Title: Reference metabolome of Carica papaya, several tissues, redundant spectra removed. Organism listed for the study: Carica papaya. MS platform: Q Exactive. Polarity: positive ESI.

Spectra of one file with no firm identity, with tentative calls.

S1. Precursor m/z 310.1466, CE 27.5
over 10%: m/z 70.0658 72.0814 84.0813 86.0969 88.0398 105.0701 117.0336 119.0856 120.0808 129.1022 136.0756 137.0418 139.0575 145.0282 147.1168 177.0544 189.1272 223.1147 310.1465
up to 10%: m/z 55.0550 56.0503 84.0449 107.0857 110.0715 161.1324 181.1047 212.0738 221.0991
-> Candidate ion formulas, none certain: C16H24NO3S+ (93% of fragment height). If right, neutral C16H23NO3S, [M+H]+. Assuming C16H24NO3S+: assigned ions: 223.1147 C13H19OS+, 221.0991 C13H17OS+, 212.0738 C10H14NO2S+, 189.1272 C13H17O+, 181.1047 C11H17S+, 177.0544 C10H9O3+, 161.1324 C12H17+, 147.1168 C11H15+, 145.0282 C9H5O2+, 139.0575 C8H11S+, 137.0418 C8H9S+, 136.0756 C8H10NO+, 120.0808 C8H10N+, 119.0856 C9H11+, 117.0336 C8H5O+, 107.0857 C8H11+, 105.0701 C8H9+, 88.0398 C3H6NO2+, 86.0969 C5H12N+, 84.0813 C5H10N+, 84.0449 C4H6NO+, 72.0814 C4H10N+, 70.0658 C4H8N+, 56.0503 C3H6N+, 55.0550 C4H7+. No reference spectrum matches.

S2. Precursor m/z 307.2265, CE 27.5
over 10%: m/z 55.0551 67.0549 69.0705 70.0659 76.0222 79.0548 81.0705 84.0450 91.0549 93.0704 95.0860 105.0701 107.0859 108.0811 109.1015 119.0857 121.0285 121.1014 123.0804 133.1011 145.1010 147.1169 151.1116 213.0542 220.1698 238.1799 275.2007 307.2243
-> Neutral losses: CH4O to 275.2007. Low-mass fragments fit 147.1169 C11H15+, 145.1010 C11H13+, 133.1011 C10H13+, 121.1014 C9H13+, 119.0857 C9H11+, 109.1015 C8H13+, 107.0859 C8H11+, 105.0701 C8H9+, 95.0860 C7H11+, 93.0704 C7H9+, 91.0549 C7H7+, 84.0450 C4H6NO+, 81.0705 C6H9+, 79.0548 C6H7+, 70.0659 C4H8N+, 69.0705 C5H9+, 67.0549 C5H7+, 55.0551 C4H7+. No formula scored well. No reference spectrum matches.

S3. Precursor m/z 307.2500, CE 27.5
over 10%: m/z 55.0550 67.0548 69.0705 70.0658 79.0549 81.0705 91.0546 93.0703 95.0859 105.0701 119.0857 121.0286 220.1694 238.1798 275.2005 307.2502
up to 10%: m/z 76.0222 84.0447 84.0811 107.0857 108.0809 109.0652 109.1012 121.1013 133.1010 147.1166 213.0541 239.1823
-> Low-mass fragments fit 108.0809 C7H10N+, 107.0857 C8H11+, 105.0701 C8H9+, 95.0859 C7H11+, 93.0703 C7H9+, 91.0546 C7H7+, 84.0811 C5H10N+, 84.0447 C4H6NO+, 81.0705 C6H9+, 79.0549 C6H7+, 70.0658 C4H8N+, 69.0705 C5H9+, 67.0548 C5H7+, 55.0550 C4H7+. No formula scored well. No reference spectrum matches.

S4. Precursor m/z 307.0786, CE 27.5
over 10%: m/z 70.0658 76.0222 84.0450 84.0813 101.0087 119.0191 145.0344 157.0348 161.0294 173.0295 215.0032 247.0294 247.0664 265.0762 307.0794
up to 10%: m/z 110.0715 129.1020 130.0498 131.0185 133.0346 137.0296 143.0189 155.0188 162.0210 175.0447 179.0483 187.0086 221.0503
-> Low-mass fragments fit 130.0498 C5H8NO3+, 110.0715 C5H8N3+, 84.0813 C5H10N+, 84.0450 C4H6NO+, 70.0658 C4H8N+. No formula scored well. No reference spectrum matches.

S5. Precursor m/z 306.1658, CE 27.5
over 10%: m/z 60.0452 [C2H6NO+] 70.0658 [C4H8N+] 84.0449 [C4H6NO+] 86.0969 [C5H12N+] 87.0558 [C3H7N2O+] 128.1070 [C7H14NO+ (C5H10N2O5 lost)] 173.1284 [C8H17N2O2+ (C4H7NO4 lost)] 201.1232 [C9H17N2O3+ (C3H7NO3 lost)]
up to 10%: m/z 56.0502 72.0814 74.0608 84.0813 [C5H10N+] 106.0502 110.0716 [C5H8N3+ (C7H16O6 lost)] 129.1029 130.0499 [C5H8NO3+ (C7H16N2O3 lost)] 136.0756 163.0387 174.1324 175.1189 219.1334 288.1545 [C12H22N3O5+ (H2O lost)]
-> Likely formula C12H23N3O6 ([M+H]+, ion C12H24N3O6+). Class: Polypeptides. Confidence 0.98.
Candidates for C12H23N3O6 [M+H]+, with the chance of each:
  Ser-Leu-Ser, CC(C)CC(NC(=O)C(N)CO)C(=O)NC(CO)C(=O)O (16%)
  Ser-Ile-Ser, CCC(C)C(NC(=O)C(N)CO)C(=O)NC(CO)C(=O)O (4%)
  other (80%)

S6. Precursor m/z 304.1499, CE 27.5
over 10%: m/z 56.0503 [C3H6N+] 70.0658 [C4H8N+] 86.0606 [C4H8NO+] 86.0969 [C5H12N+] 114.0552 [C5H8NO2+ (C7H14N2O4 lost)] 141.1023 [C7H13N2O+ (C5H9NO5 lost)] 185.0920 [C8H13N2O3+ (C4H9NO3 lost)] 286.1394 [C12H20N3O5+ (H2O lost)] 304.1503 [precursor]
up to 10%: m/z 58.0659 [C3H8N+] 72.0815 [C4H10N+] 74.0607 [C3H8NO+] 84.0449 [C4H6NO+] 84.0814 [C5H10N+] 85.0765 100.0396 [C4H6NO2+] 102.0553 [C4H8NO2+] 116.0705 124.0757 [C7H10NO+ (C5H12N2O5 lost)] 129.0661 [C5H9N2O2+ (C7H13NO4 lost)] 142.0862 [C7H12NO2+ (C5H10N2O4 lost)] 157.0970 [C7H13N2O2+ (C5H9NO4 lost)] 163.0387 [C9H7O3+ (C3H15N3O3 lost)] 186.0761 [C8H12NO4+ (C4H10N2O2 lost)] 187.1437 [C9H19N2O2+ (C3H3NO4 lost)] 196.1080 [C9H14N3O2+ (C3H8O4 lost)] 203.1026 [C8H15N2O4+ (C4H7NO2 lost)] 240.1339 [C11H18N3O3+ (CH2O2 + H2O lost)]
-> [M+H]+ of C12H21N3O6, probably Nicotianamine, NC(CCNC(CCN1CCC1C(=O)O)C(=O)O)C(=O)O. Class: Carboxylic acids and derivatives. Confidence 0.73.
Candidates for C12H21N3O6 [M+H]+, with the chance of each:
  Nicotianamine, NC(CCNC(CCN1CCC1C(=O)O)C(=O)O)C(=O)O (73%)
  other (27%)

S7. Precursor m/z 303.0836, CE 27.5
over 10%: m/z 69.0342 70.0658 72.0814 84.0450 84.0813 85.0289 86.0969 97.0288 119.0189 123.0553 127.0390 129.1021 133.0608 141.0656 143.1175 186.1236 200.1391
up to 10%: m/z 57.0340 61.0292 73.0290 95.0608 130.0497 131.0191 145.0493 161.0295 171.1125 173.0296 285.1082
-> Low-mass fragments fit 141.0656 C6H9N2O2+, 130.0497 C5H8NO3+, 97.0288 C5H5O2+, 95.0608 C5H7N2+, 86.0969 C5H12N+, 85.0289 C4H5O2+, 84.0813 C5H10N+, 84.0450 C4H6NO+, 73.0290 C3H5O2+, 72.0814 C4H10N+, 70.0658 C4H8N+, 69.0342 C4H5O+, 61.0292 C2H5O2+, 57.0340 C3H5O+. Candidate ion formulas, none certain: C11H15N2O8+ (90% of fragment height). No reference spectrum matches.

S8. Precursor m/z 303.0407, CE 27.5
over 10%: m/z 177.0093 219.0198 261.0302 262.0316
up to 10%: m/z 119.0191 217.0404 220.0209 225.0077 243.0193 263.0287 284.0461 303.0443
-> Neutral losses: C2H2O to 261.0302. Candidate ion formulas, none certain: C12H12N2NaO4S+ (61% of fragment height). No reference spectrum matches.

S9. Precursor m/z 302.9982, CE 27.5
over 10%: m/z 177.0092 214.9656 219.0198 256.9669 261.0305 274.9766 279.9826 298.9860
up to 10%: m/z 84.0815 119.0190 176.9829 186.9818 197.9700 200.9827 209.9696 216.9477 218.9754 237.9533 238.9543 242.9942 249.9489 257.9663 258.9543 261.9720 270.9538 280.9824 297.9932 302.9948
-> Reads as metal adduct ion. Confidence 0.56.

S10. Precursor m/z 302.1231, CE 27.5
over 10%: m/z 70.0658 [C4H8N+] 72.0814 [C4H10N+] 84.0813 [C5H10N+] 86.0969 [C5H12N+] 122.0601 [C7H8NO+ (C6H12O6 lost)] 140.0704 [C7H10NO2+ (C6H10O5 lost)] 302.1227 [precursor]
up to 10%: m/z 60.0451 74.0606 76.0399 84.0449 [C4H6NO+] 85.0845 94.0655 110.0715 116.0707 124.0757 129.1022 133.0605 152.0704 185.1646
-> Likely formula C13H19NO7 ([M+H]+, ion C13H20NO7+). Confidence 0.72.

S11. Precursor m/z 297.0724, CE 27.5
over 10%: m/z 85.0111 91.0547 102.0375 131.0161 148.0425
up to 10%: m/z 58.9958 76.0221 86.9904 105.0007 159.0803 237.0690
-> Candidate ion formulas, none certain: C13H17N2O2S2+ (98% of fragment height). If right, neutral C13H16N2O2S2, [M+H]+. Assuming C13H17N2O2S2+: peaks explained: 148.0425 C5H10NO2S+, 131.0161 C5H7O2S+, 105.0007 C3H5O2S+, 102.0375 C4H8NS+, 91.0547 C7H7+, 86.9904 C3H3OS+, 85.0111 C4H5S+, 76.0221 C2H6NS+, 58.9958 C2H3S+. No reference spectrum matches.

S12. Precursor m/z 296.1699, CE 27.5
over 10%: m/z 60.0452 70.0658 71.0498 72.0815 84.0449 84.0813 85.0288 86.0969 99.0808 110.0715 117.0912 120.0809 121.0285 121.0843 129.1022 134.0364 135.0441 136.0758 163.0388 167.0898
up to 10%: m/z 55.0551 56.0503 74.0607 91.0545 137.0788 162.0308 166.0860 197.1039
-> Candidate ion formulas, none certain: C12H26NO7+ (79% of fragment height). Assuming C12H26NO7+: fragment formulas: 166.0860 C9H12NO2+, 135.0441 C8H7O2+, 121.0285 C7H5O2+, 117.0912 C6H13O2+, 99.0808 C6H11O+, 91.0545 C7H7+, 85.0288 C4H5O2+, 71.0498 C4H7O+, 55.0551 C4H7+. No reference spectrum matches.

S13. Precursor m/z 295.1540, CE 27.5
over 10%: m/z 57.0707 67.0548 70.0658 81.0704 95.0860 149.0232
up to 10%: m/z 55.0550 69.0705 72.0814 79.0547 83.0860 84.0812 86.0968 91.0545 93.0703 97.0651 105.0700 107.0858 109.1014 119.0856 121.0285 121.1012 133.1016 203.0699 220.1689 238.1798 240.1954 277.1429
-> Low-mass fragments fit 119.0856 C9H11+, 109.1014 C8H13+, 107.0858 C8H11+, 95.0860 C7H11+, 93.0703 C7H9+, 84.0812 C5H10N+, 81.0704 C6H9+, 79.0547 C6H7+, 70.0658 C4H8N+, 69.0705 C5H9+, 67.0548 C5H7+, 57.0707 C4H9+, 55.0550 C4H7+. No formula scored well. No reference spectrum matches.

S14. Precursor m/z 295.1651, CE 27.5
over 10%: m/z 55.0550 [C4H7+] 72.0815 [C4H10N+] 86.0969 [C5H12N+] 136.0756 [C8H10NO+ (C7H13NO3 lost)] 137.0596 [C8H9O2+ (C7H14N2O2 lost)] 179.0701 [C10H11O3+ (C5H12N2O lost)] 196.0966 [C10H14NO3+ (C5H9NO lost)]
up to 10%: m/z 56.0503 60.0452 70.0658 [C4H8N+] 84.0450 84.0813 [C5H10N+] 91.0546 [C7H7+] 110.0716 119.0493 [C8H7O+ (C7H16N2O3 lost)] 120.0809 [C8H10N+ (C7H13NO4 lost)] 129.1020 133.0283 146.0601 147.0439 [C9H7O2+ (C6H16N2O2 lost)] 197.0997 235.1442 295.1642 [precursor]
-> [M+H]+ of C15H22N2O4; a weak lead is COC(=O)C(Cc1ccc(O)cc1)NC(=O)C(N)C(C)C or something close to it. Class: Carboxylic acids and derivatives. Confidence 0.54.
Candidates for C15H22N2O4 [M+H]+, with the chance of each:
  COC(=O)C(Cc1ccc(O)cc1)NC(=O)C(N)C(C)C (54%)
  other (46%)

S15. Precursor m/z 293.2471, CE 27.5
over 10%: m/z 67.0550 [C5H7+] 79.0548 [C6H7+] 81.0705 [C6H9+] 93.0703 [C7H9+] 95.0860 [C7H11+ (C12H22O2 lost)] 109.1014 [C8H13+ (C11H20O2 lost)] 121.1014 [C9H13+ (C10H20O2 lost)] 123.1169 [C9H15+ (C10H18O2 lost)] 137.1324 [C10H17+ (C9H16O2 lost)] 221.0807 261.2214 [C18H29O+ (CH4O lost)] 293.2471 [precursor]
up to 10%: m/z 55.0550 [C4H7+] 57.0705 [C4H9+] 69.0705 [C5H9+] 91.0547 [C7H7+] 107.0859 [C8H11+ (C11H22O2 lost)] 119.0855 [C9H11+ (C10H22O2 lost)] 133.1012 [C10H13+ (C9H20O2 lost)] 135.1168 [C10H15+ (C9H18O2 lost)] 147.1165 [C11H15+ (C8H18O2 lost)] 149.1323 [C11H17+ (C8H16O2 lost)] 161.1327 [C12H17+ (C7H16O2 lost)] 173.1326 209.1174 237.1120 243.2111 [C18H27+ (CH6O2 lost)] 275.1267
-> Tentatively the lipid FA 18:3 methyl ester (C19H32O2, [M+H]+). Confidence 0.58.

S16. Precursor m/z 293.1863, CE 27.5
over 10%: m/z 86.0969 [C5H12N+] 120.0809 [C8H10N+ (C8H15NO3 lost)] 180.1018 [C10H14NO2+ (C6H11NO lost)] 240.1954 252.1956 293.1841 [precursor]
up to 10%: m/z 55.0550 67.0550 69.0706 70.0658 [C4H8N+] 79.0548 81.0705 [C6H9+] 84.0451 84.0814 87.1003 91.0546 93.0702 95.0859 [C7H11+ (C9H14N2O3 lost)] 107.0858 121.0651 [C8H9O+ (C8H16N2O2 lost)] 136.1118 149.0231 163.0750 222.1852 233.1646 243.1898 261.2006 264.1952
-> [M+H]+ of C16H24N2O3; a weak lead is COC(=O)C(Cc1ccccc1)NC(=O)C(N)CC(C)C or something close to it. Class: Carboxylic acids and derivatives. Confidence 0.67.
Candidates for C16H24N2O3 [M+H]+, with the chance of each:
  COC(=O)C(Cc1ccccc1)NC(=O)C(N)CC(C)C (67%)
  other (33%)

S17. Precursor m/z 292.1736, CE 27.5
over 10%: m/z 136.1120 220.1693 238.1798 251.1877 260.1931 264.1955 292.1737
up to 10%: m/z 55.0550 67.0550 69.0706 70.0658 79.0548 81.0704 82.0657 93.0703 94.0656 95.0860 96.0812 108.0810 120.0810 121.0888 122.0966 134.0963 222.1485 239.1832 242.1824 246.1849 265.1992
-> Low-mass fragments fit 136.1120 C9H14N+, 122.0966 C8H12N+, 108.0810 C7H10N+, 95.0860 C7H11+, 70.0658 C4H8N+, 69.0706 C5H9+, 67.0550 C5H7+. No formula scored well. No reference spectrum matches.

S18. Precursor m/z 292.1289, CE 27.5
over 10%: m/z 60.0452 [C2H6NO+] 70.0658 [C4H8N+] 72.0815 [C4H10N+] 84.0450 [C4H6NO+] 84.0814 [C5H10N+] 86.0970 [C5H12N+] 110.0716 [C5H8N3+ (C9H10O4 lost)] 130.0650 [C9H8N+ (C5H10N2O4 lost)] 132.0807 [C9H10N+ (C5H8N2O4 lost)] 144.0806 [C10H10N+ (C4H8N2O4 lost)] 146.0599 [C9H8NO+ (C5H10N2O3 lost)] 159.0916 [C10H11N2+ (C4H7NO4 lost)] 188.0705 [C11H10NO2+ (C3H8N2O2 lost)] 205.0971 [C11H13N2O2+ (C3H5NO2 lost)] 246.1236 [C13H16N3O2+ (CH2O2 lost)] 292.1293 [precursor]
up to 10%: m/z 56.0502 [C3H6N+] 70.0295 [C3H4NO+] 85.0402 [C3H5N2O+] 113.0711 [C5H9N2O+ (C9H9NO3 lost)] 115.0502 [C4H7N2O2+ (C10H11NO2 lost)] 118.0653 [C8H8N+ (C6H10N2O4 lost)] 120.0809 [C8H10N+ (C6H8N2O4 lost)] 129.1022 [C6H13N2O+ (C8H5NO3 lost)] 156.0764 [C6H10N3O2+ (C8H8O2 lost)] 170.0598 [C11H8NO+ (C3H10N2O3 lost)] 189.0736 274.1202 [C14H16N3O3+ (H2O lost)]
-> Likely NC(CO)C(=O)NC(Cc1c[nH]c2ccccc12)C(=O)O or a close isomer (C14H17N3O4, [M+H]+). Class: Carboxylic acids and derivatives. Confidence 0.73.
Candidates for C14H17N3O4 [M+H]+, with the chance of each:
  NC(CO)C(=O)NC(Cc1c[nH]c2ccccc12)C(=O)O (73%)
  other (27%)

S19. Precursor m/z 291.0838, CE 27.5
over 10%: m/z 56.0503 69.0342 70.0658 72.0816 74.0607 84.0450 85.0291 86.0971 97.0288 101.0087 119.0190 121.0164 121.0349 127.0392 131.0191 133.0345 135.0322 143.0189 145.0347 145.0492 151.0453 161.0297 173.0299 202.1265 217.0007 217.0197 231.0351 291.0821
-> Low-mass fragments fit 127.0392 C6H7O3+, 97.0288 C5H5O2+, 86.0971 C5H12N+, 85.0291 C4H5O2+, 84.0450 C4H6NO+, 74.0607 C3H8NO+, 72.0816 C4H10N+, 70.0658 C4H8N+, 69.0342 C4H5O+, 56.0503 C3H6N+. No formula scored well. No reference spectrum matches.
